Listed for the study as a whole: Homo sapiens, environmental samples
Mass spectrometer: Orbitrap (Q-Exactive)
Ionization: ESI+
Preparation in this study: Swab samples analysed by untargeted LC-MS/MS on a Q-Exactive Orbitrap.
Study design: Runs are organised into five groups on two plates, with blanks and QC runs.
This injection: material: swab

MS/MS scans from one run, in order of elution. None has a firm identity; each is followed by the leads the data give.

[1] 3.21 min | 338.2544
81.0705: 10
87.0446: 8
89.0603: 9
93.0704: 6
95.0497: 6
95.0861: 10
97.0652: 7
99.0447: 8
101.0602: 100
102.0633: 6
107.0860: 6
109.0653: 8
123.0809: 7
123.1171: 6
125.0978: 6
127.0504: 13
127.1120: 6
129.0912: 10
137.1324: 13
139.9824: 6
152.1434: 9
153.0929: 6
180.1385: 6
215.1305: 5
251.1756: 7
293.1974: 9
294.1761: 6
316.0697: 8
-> Low-mass fragments fit 137.1324 C10H17+, 129.0912 C7H13O2+, 127.0504 C5H7N2O2+, 101.0602 C5H9O2+, 99.0447 C5H7O2+, 95.0861 C7H11+, 89.0603 C4H9O2+, 81.0705 C6H9+. Tentative formulas, best first: C16H36NO6+ (78% of fragment height). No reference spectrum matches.

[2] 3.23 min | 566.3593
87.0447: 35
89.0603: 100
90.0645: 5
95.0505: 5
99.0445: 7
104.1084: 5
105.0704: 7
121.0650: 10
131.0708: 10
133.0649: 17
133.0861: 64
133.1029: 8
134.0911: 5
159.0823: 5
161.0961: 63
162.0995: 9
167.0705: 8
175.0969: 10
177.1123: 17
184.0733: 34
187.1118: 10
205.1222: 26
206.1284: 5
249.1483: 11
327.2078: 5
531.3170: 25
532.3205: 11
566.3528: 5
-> Low-mass fragments fit 131.0708 C6H11O3+, 121.0650 C8H9O+, 105.0704 C8H9+, 99.0445 C5H7O2+, 89.0603 C4H9O2+, 87.0447 C4H7O2+. Possible markers: 89.0603 (polyethylene glycol unit). No formula scored well. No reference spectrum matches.

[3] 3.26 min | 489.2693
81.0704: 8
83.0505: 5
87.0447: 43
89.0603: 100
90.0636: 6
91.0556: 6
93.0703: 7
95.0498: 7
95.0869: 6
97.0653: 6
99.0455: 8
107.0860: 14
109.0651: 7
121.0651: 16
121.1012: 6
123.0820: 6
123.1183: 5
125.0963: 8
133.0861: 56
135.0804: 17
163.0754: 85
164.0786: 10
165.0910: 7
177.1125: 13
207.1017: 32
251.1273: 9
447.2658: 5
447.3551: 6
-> Peaks explained: 163.0754 C10H11O2+, 89.0603 C4H9O2+. Ion formula probably C24H41O10+. Confidence 0.87.
Structure candidates for C24H40O10 [M+H]+, most likely first: 0.14 O=CCc1cccc(OCCOCCOCCOCCOCCOCCOCCOCCO)c1; 0.05 CC(=O)c1ccc(OCCOCCOCCOCCOCCOCCOCCOCCO)cc1; 0.81 not listed

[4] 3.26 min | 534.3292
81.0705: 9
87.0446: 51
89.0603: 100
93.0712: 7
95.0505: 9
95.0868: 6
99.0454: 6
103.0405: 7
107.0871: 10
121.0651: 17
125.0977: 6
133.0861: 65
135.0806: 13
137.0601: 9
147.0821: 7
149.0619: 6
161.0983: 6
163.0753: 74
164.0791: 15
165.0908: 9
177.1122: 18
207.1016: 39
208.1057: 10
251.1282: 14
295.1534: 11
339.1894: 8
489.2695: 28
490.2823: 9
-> Low-mass fragments fit 135.0806 C9H11O+, 121.0651 C8H9O+, 89.0603 C4H9O2+, 87.0446 C4H7O2+, 81.0705 C6H9+. Possible markers: 89.0603 (polyethylene glycol unit). No formula scored well. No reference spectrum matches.

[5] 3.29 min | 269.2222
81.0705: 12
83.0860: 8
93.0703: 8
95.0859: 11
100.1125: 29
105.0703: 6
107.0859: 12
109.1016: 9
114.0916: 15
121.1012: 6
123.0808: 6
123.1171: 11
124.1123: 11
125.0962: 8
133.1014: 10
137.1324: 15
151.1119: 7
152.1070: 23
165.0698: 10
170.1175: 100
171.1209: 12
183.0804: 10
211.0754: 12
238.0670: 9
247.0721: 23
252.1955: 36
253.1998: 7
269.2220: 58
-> Mass differences fit NH3 to 252.1955. Main product ions: 252.1955 C15H26NO2+, 170.1175 C9H16NO2+, 152.1070 C9H14NO+, 100.1125 C6H14N+. Ion formula probably C15H29N2O2+. Confidence 0.79.

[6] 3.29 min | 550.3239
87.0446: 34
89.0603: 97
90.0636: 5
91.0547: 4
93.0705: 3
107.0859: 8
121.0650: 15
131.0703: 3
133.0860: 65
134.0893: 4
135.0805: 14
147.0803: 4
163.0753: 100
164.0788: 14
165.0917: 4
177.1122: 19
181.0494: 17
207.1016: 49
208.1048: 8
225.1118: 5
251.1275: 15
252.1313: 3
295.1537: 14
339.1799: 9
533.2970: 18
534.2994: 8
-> Mass differences fit NH3 to 533.2970. Low-mass fragments fit 135.0805 C9H11O+, 121.0650 C8H9O+, 107.0859 C8H11+, 89.0603 C4H9O2+, 87.0446 C4H7O2+. Possible markers: 89.0603 (polyethylene glycol unit). No formula scored well. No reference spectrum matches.

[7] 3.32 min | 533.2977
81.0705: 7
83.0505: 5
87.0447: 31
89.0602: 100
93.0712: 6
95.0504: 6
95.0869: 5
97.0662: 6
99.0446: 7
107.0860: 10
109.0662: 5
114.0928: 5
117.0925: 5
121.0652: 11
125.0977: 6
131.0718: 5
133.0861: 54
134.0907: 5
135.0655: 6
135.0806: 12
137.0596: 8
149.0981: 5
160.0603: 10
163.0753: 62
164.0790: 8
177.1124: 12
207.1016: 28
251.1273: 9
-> Low-mass fragments fit 135.0806 C9H11O+, 135.0655 C5H11O4+, 121.0652 C8H9O+, 107.0860 C8H11+, 99.0446 C5H7O2+, 89.0602 C4H9O2+, 87.0447 C4H7O2+, 81.0705 C6H9+. Possible markers: 89.0602 (polyethylene glycol unit). No formula scored well. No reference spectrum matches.

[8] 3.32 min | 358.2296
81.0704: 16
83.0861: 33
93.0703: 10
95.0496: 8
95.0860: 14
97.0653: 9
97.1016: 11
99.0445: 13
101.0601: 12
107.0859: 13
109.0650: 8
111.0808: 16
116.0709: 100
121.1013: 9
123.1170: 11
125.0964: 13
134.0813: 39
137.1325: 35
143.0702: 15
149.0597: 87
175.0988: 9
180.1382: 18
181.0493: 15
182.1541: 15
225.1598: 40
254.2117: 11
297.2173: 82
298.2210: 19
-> Low-mass fragments fit 137.1325 C10H17+, 134.0813 C5H12NO3+, 116.0709 C5H10NO2+, 111.0808 C7H11O+, 107.0859 C8H11+, 95.0860 C7H11+, 83.0861 C6H11+, 81.0704 C6H9+. No formula scored well. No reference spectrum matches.

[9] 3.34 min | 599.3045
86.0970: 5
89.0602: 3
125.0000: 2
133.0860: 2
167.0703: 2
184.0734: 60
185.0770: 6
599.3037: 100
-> Low-mass fragments fit 89.0602 C4H9O2+, 86.0970 C5H12N+. No formula scored well. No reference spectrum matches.

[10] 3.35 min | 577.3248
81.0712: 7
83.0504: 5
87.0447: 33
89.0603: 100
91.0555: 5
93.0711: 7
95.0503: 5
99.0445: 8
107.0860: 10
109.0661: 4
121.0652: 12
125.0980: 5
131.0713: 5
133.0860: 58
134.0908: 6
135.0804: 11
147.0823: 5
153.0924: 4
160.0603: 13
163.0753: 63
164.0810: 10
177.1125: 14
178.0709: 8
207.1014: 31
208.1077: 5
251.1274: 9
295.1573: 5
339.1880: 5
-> Low-mass fragments fit 135.0804 C9H11O+, 121.0652 C8H9O+, 107.0860 C8H11+, 99.0445 C5H7O2+, 89.0603 C4H9O2+, 87.0447 C4H7O2+. Possible markers: 89.0603 (polyethylene glycol unit). No formula scored well. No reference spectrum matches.

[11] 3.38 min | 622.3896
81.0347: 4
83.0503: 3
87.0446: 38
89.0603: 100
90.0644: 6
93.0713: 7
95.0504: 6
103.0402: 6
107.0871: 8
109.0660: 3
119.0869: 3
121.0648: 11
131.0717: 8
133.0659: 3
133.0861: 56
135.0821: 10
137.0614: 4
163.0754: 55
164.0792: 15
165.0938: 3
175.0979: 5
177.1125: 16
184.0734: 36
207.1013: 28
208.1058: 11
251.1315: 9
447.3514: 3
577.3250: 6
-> Low-mass fragments fit 121.0648 C8H9O+, 89.0603 C4H9O2+, 87.0446 C4H7O2+. Possible markers: 89.0603 (polyethylene glycol unit). No formula scored well. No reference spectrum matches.

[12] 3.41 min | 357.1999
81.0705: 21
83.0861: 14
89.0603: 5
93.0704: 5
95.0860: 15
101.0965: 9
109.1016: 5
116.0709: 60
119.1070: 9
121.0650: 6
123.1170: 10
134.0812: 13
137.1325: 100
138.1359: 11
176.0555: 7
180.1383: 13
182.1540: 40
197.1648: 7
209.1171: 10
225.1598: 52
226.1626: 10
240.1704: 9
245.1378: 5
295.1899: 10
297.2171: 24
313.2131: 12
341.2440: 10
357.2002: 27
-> Low-mass fragments fit 137.1325 C10H17+, 134.0812 C5H12NO3+, 123.1170 C9H15+, 119.1070 C6H15O2+, 116.0709 C5H10NO2+, 95.0860 C7H11+, 83.0861 C6H11+, 81.0705 C6H9+. No formula scored well. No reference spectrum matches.

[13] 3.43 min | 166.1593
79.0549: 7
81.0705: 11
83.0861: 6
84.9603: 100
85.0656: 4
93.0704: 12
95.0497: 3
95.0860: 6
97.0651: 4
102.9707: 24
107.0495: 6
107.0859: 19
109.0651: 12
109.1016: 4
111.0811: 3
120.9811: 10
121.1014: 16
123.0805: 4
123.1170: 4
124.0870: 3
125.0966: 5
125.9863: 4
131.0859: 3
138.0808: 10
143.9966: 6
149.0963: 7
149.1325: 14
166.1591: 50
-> Mass differences fit NH3 to 149.1325, C2H7N to 121.1014, C3H9N to 107.0859. Fragments: 149.1325 C11H17+, 121.1014 C9H13+, 107.0859 C8H11+, 93.0704 C7H9+, 81.0705 C6H9+, 79.0549 C6H7+. Ion formula probably C11H20N+. May be an in-source fragment. Some main peaks are unassigned, so the spectrum may be mixed.

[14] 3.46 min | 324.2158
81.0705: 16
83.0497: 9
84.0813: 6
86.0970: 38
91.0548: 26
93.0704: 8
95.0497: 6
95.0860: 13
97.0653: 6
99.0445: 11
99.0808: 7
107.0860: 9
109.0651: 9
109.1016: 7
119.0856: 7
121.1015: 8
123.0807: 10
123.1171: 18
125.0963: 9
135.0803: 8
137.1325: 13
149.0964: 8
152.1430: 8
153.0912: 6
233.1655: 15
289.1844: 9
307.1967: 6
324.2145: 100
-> Low-mass fragments fit 137.1325 C10H17+, 123.1171 C9H15+, 123.0807 C8H11O+, 99.0445 C5H7O2+, 95.0860 C7H11+, 91.0548 C7H7+, 86.0970 C5H12N+, 81.0705 C6H9+. Possible markers: 91.0548 (benzyl or tropylium), 86.0970 (leucine or isoleucine immonium). Tentative formulas, best first: C18H30NO4+ (90% of fragment height). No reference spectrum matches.

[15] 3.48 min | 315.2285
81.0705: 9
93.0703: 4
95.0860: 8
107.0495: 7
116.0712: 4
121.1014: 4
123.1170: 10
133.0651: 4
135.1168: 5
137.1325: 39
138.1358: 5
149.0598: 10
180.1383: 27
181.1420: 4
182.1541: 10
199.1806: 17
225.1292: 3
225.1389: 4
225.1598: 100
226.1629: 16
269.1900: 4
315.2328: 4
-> Low-mass fragments fit 137.1325 C10H17+, 123.1170 C9H15+, 107.0495 C7H7O+, 95.0860 C7H11+, 81.0705 C6H9+. Tentative formulas, best first: C16H31N2O4+ (81% of fragment height). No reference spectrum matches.

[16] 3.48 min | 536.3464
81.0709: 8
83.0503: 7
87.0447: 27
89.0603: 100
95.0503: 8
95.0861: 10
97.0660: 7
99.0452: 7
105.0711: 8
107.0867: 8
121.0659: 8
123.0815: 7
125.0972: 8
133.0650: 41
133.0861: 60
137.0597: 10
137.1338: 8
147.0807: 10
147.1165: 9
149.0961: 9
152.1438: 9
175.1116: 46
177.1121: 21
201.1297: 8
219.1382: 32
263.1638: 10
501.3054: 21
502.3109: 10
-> Low-mass fragments fit 152.1438 C10H18N+, 147.1165 C11H15+, 95.0861 C7H11+, 89.0603 C4H9O2+, 87.0447 C4H7O2+. Possible markers: 89.0603 (polyethylene glycol unit). No formula scored well. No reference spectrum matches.

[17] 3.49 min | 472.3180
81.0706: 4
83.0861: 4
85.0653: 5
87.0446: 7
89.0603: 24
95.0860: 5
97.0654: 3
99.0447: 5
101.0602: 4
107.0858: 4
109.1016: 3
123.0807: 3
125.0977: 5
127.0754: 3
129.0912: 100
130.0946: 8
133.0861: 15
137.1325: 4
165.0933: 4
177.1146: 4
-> Low-mass fragments fit 129.0912 C7H13O2+, 99.0447 C5H7O2+, 89.0603 C4H9O2+, 87.0446 C4H7O2+. Possible markers: 89.0603 (polyethylene glycol unit). Tentative formulas, best first: C25H47NO5P+ (87% of fragment height). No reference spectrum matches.

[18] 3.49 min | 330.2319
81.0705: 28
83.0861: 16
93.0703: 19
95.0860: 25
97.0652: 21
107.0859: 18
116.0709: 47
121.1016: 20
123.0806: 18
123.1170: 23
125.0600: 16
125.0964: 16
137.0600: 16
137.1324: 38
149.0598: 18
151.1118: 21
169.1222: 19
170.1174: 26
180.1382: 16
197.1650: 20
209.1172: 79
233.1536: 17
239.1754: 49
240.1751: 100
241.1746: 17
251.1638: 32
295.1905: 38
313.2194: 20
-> Low-mass fragments fit 151.1118 C10H15O+, 137.1324 C10H17+, 123.1170 C9H15+, 121.1016 C9H13+, 116.0709 C5H10NO2+, 97.0652 C6H9O+, 95.0860 C7H11+, 81.0705 C6H9+. No formula scored well. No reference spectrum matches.

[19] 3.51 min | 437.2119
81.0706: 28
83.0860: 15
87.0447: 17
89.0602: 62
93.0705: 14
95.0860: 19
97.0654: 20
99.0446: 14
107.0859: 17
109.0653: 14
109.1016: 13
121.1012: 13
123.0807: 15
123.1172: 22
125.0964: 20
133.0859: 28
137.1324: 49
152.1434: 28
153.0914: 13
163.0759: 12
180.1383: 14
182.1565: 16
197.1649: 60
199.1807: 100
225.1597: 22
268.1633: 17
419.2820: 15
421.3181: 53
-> Low-mass fragments fit 152.1434 C10H18N+, 137.1324 C10H17+, 125.0964 C8H13O+, 123.1172 C9H15+, 97.0654 C6H9O+, 95.0860 C7H11+, 89.0602 C4H9O2+, 81.0706 C6H9+. Possible markers: 89.0602 (polyethylene glycol unit). Tentative formulas, best first: C18H33N2O10+ (86% of fragment height). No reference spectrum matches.
